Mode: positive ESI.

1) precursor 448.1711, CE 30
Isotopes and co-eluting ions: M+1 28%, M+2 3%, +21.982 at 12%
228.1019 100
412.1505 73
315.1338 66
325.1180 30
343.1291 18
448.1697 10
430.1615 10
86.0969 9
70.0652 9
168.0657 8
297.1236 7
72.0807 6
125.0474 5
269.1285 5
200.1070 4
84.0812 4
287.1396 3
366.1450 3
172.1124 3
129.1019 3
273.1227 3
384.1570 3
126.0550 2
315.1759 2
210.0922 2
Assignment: Ranked ion formulas (unconfirmed): C21H26N3O8+ 0.90. If right, neutral C21H25N3O8, [M+H]+. Assuming C21H26N3O8+: peaks explained: 430.1615 C21H24N3O7+, 412.1505 C21H22N3O6+, 343.1291 C18H19N2O5+, 325.1180 C18H17N2O4+, 315.1338 C17H19N2O4+, 297.1236 C17H17N2O3+, 269.1285 C16H17N2O2+, 228.1019 C14H14NO2+, 200.1070 C13H14NO+, 168.0657 C8H10NO3+, 86.0969 C5H12N+, 72.0807 C4H10N+, 70.0652 C4H8N+. Losses from the precursor: 2 H2O to 412.1505. tR 652 s.

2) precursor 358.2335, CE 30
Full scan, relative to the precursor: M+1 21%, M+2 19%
358.2336 100 C17H32N3O5+ precursor
129.1022 69 C6H13N2O+
84.0812 31 C5H10N+
259.1654 28 C12H23N2O4+ (loss of C5H9NO)
241.1547 21 C12H21N2O3+
72.0807 20 C4H10N+
85.0653 7 C5H9O+
86.0971 7 C5H12N+
213.1602 5 C11H21N2O2+
174.9799 4
81.9650 4
118.0860 3 C5H12NO2+
Assignment: Ion C17H32N3O5+, likely [M+H]+ of C17H31N3O5; structure open. Estimated probability 0.90. tR 649 s.
Structure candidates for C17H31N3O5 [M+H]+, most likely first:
  0.10 CC(C)CC(=O)C(=O)NC(CCCCN)C(=O)NC(C(=O)O)C(C)C (in silico)
  0.06 CCC(C)C(=O)C(=O)NC(CCCCN)C(=O)NC(C(=O)O)C(C)C (in silico)
  0.84 something else

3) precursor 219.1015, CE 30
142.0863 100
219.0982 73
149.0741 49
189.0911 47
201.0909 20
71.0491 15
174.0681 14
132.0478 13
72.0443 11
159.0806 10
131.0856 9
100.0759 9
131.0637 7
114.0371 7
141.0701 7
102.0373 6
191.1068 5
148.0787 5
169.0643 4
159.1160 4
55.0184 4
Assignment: Losses from the precursor: CH2O to 189.0911. Small ions: 142.0863 C7H12NO2+, 141.0701 C11H9+, 131.0856 C10H11+, 100.0759 C5H10NO+, 72.0443 C3H6NO+, 71.0491 C4H7O+. The spectrum may be mixed. tR 645 s.

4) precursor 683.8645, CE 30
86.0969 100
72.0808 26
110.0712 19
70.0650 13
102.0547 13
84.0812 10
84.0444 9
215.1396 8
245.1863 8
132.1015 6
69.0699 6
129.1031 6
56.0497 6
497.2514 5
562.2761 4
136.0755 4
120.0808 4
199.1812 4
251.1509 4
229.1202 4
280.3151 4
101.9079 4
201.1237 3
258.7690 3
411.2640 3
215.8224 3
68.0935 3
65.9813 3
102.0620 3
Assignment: Small ions: 132.1015 C6H14NO2+, 110.0712 C5H8N3+, 102.0547 C4H8NO2+, 86.0969 C5H12N+, 84.0812 C5H10N+, 84.0444 C4H6NO+, 72.0808 C4H10N+, 70.0650 C4H8N+, 69.0699 C5H9+, 56.0497 C3H6N+. The spectrum may be mixed. tR 650 s.

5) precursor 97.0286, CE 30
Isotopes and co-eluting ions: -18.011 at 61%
97.0286 100 C5H5O2+ precursor
69.0335 12 C4H5O+ (loss of CO)
79.0549 3
55.9347 3
80.0133 3
72.0433 2
77.0014 2
55.0178 2 C3H3O+ (loss of C2H2O)
Assignment: Ion C5H5O2+, likely [M+H]+ of C5H4O2; structure open. A better scan would help confirm this. Estimated probability 0.87. tR 653 s.
Structure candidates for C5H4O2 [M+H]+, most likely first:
  0.28 Furfural, O=Cc1ccco1
  0.11 3-Furaldehyde, O=Cc1ccoc1
  0.10 4-Pyrone, O=c1ccocc1
  0.08 2-Pyrone, O=c1cccco1
  0.43 something else

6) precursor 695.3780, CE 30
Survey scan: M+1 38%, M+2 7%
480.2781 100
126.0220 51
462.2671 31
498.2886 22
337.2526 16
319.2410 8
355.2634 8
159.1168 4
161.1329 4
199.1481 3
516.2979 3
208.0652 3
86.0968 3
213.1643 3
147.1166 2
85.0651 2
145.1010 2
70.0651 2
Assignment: Ion C32H59N2O12S+, likely [M+NH4]+ of C32H55NO12S; structure open. tR 652 s.

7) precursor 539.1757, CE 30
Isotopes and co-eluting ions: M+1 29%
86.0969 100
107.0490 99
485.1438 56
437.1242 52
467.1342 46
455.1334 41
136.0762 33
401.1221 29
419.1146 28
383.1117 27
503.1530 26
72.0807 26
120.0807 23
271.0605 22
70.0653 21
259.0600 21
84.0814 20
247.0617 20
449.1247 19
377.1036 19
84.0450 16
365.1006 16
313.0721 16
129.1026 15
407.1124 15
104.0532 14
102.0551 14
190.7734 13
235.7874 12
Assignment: Losses from the precursor: 3 H2O to 485.1438. Small ions: 136.0762 C8H10NO+, 129.1026 C6H13N2O+, 120.0807 C8H10N+, 107.0490 C7H7O+, 102.0551 C4H8NO2+, 86.0969 C5H12N+, 72.0807 C4H10N+, 70.0653 C4H8N+. tR 652 s.

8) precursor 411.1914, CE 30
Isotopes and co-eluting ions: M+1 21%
177.0547 100 C10H9O3+ feruloyl acylium
235.1442 48 C13H19N2O2+
147.0442 32 C9H7O2+ coumaroyl acylium
265.1545 32 C14H21N2O3+
145.0287 25 C9H5O2+
218.1175 8 C13H16NO2+
89.1080 5 C4H13N2+
72.0806 4 C4H10N+
261.1233 4
291.1334 3
70.0650 2
Assignment: Likely COc1cc(C=CC(=O)NCCCCNC(=O)C=Cc2ccc(O)cc2)ccc1O (C23H26N2O5, [M+H]+). Class: Cinnamic acids and derivatives. Estimated probability 0.73. tR 648 s.
Structure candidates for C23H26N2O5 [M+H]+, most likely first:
  0.73 COc1cc(C=CC(=O)NCCCCNC(=O)C=Cc2ccc(O)cc2)ccc1O
  0.04 Coumaroyl feruloylputrescine, COc1cc(C=CC(=O)N(CCCCN)C(=O)C=Cc2ccc(O)cc2)ccc1O
  0.23 something else

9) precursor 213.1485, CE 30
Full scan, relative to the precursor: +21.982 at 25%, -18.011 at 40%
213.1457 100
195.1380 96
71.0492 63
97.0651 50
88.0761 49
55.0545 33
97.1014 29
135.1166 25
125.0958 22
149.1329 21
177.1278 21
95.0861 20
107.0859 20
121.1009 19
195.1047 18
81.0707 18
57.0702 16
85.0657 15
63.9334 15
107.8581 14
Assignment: Losses from the precursor: H2O to 195.1380, 2 H2O to 177.1278, CH2O2 + H2O to 149.1329. Small ions: 149.1329 C11H17+, 135.1166 C10H15+, 125.0958 C8H13O+, 121.1009 C9H13+, 107.0859 C8H11+, 97.1014 C7H13+, 97.0651 C6H9O+, 95.0861 C7H11+, 71.0492 C4H7O+, 57.0702 C4H9+, 55.0545 C4H7+. tR 647 s.

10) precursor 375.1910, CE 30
273.1596 100 C16H21N2O2+
331.1649 77 C18H23N2O4+ (loss of C2H4O)
210.1281 68 C15H16N+
375.1903 35 C20H27N2O5+ precursor
84.0813 24 C5H10N+
86.0970 13 C5H12N+
144.0810 13 C10H10N+
130.0867 8 C6H12NO2+
228.1383 7 C15H18NO+
357.1752 6
313.1549 6 C18H21N2O3+ (loss of C2H6O2)
273.1926 6
285.1590 6 C17H21N2O2+ (loss of C3H6O3)
268.1331 5 C17H18NO2+
210.1501 5
299.1432 5
236.1060 4
224.1427 4
308.2496 4
89.9095 3
70.9619 3
305.2289 3
Assignment: Tentative composition C20H27N2O5+. Estimated probability 0.67. tR 644 s.

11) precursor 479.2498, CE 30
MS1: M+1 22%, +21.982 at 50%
265.1547 100 C14H21N2O3+
160.1121 32 C11H14N+
223.1441 9 C12H19N2O2+
86.0969 9 C5H12N+
479.2483 9 C23H35N4O7+ precursor
461.2377 7
84.0813 6 C5H10N+
162.1276 6 C11H16N+
374.2071 5 C20H28N3O4+
247.1436 5 C14H19N2O2+
433.2450 4 C22H33N4O5+ (loss of CH2O2)
308.1602 4 C15H22N3O4+
391.2310 4
219.1495 3
126.0910 3
70.0650 3
279.1695 3
201.1231 3
437.2404 3
Assignment: Ion C23H35N4O7+, likely [M+H]+ of C23H34N4O7; structure open. Estimated probability 0.74. tR 646 s.

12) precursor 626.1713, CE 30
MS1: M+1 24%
177.0547 100 C10H9O3+
145.0286 26 C9H5O2+
181.0493 13 C9H9O4+
86.0967 10
70.0654 8
120.0807 7
84.0811 6
129.1020 6
84.0447 4
72.0807 4
210.2049 4
117.0335 3
110.0709 3
102.0551 2
245.0771 2
Assignment: Ion C27H32NO16+, likely [M+NH4]+ of C27H28O16; structure open. Estimated probability 0.75. tR 651 s.

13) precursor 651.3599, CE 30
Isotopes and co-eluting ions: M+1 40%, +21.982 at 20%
311.1754 100 C19H23N2O2+
341.1857 98 C20H25N2O3+
482.2649 98
359.1963 88 C20H27N2O4+
264.1230 86 C14H18NO4+
452.2542 69
369.1808 66 C21H25N2O4+
597.3286 57 C32H45N4O7+ (loss of 3 H2O)
212.1281 51 C11H18NO3+
500.2754 50 C27H38N3O6+
567.3177 45
387.1916 42 C21H27N2O5+
86.0969 37 C5H12N+
116.0705 34 C5H10NO2+
339.1703 31 C20H23N2O3+
229.1548 27 C11H21N2O3+
518.2861 26 C27H40N3O7+
405.2018 24 C21H29N2O6+
228.1019 22 C14H14NO2+
377.2064 19 C20H29N2O5+
233.1650 18 C14H21N2O+
351.1705 17 C21H23N2O3+
374.2436 16 C21H32N3O3+
246.1117 16
230.1389 16 C11H20NO4+
282.1335 15 C14H20NO5+
120.0807 14 C8H10N+
198.0912 14 C13H12NO+
464.2550 12 C29H36O5+•
261.1593 12 C15H21N2O2+
536.2951 10
579.3157 9
323.1756 9 C20H23N2O2+
194.1178 9 C11H16NO2+
164.1070 8 C10H14NO+
633.3475 8
Assignment: Tentative composition C32H51N4O10+. Estimated probability 0.64. tR 652 s.

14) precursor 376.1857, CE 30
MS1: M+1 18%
183.1129 100 C9H15N2O2+
155.1179 82 C8H15N2O+
376.1832 17 C19H26N3O5+ precursor
330.1816 15 C18H24N3O3+ (loss of CH2O2)
211.1075 14 C10H15N2O3+
115.0505 13 C4H7N2O2+
274.1637 11
332.1680 9
86.0968 5 C5H12N+
69.0699 5 C5H9+
211.1312 5
120.0806 4 C8H10N+
84.0811 4
99.0551 3
358.1785 3
203.0792 3
138.0912 3
70.0651 3
166.0854 2
212.8163 2
Assignment: Ion formula C19H26N3O5+; adduct and structure open. A better scan would help confirm this. Estimated probability 0.94. tR 645 s.

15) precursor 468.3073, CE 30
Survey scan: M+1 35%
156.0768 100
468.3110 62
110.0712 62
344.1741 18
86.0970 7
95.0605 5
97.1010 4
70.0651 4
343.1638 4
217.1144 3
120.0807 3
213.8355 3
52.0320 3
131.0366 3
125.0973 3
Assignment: Ranked ion formulas (unconfirmed): C24H42N3O6+ 0.68. If right, neutral C24H41N3O6, [M+H]+. Assuming C24H42N3O6+: fragment formulas: 156.0768 C6H10N3O2+, 110.0712 C5H8N3+, 97.1010 C7H13+, 95.0605 C5H7N2+, 86.0970 C5H12N+. tR 649 s.

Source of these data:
MS platform: Thermo Q Exactive Orbitrap
Run type: pooled QC
This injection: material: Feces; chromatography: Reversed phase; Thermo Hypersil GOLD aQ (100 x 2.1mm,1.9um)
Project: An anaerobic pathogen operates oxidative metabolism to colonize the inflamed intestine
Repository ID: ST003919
